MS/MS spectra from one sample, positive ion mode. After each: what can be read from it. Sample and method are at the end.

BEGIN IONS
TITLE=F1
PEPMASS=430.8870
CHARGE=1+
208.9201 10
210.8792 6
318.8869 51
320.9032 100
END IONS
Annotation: Reads as inorganic or metal-containing ion. A better scan would help confirm this. Observed at 78.9 min.

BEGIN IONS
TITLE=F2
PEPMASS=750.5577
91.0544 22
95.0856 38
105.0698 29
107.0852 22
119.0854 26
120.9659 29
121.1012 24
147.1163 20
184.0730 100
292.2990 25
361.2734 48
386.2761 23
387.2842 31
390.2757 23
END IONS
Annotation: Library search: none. Formula: undetermined. Small ions: 147.1163 C11H15+, 121.1012 C9H13+, 119.0854 C9H11+, 107.0852 C8H11+, 105.0698 C8H9+, 95.0856 C7H11+, 91.0544 C7H7+. Observed at 79.3 min.

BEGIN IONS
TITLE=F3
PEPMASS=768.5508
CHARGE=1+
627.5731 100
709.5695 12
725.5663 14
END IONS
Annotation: Best ion formula, uncertain: C43H79NO8P+. Likely class: Glycerophospholipids. Observed at 79.6 min.
Peak assignments: 627.5731 C42H75O3+

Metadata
Sample origin: Mus musculus
Acquired on: LTQ Orbitrap Velos
Sample: treatment: West Nile virus E218A mutant; strain: C57BL/6J; method: LC-MS/MS lipidomics, positive mode, C18 150 mm; extract: MPLEx chloroform/methanol, lipid phase; material: brain cortex; time: 2 days
Dataset: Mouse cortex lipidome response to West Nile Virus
Keywords: omics, lipidomics, WNV
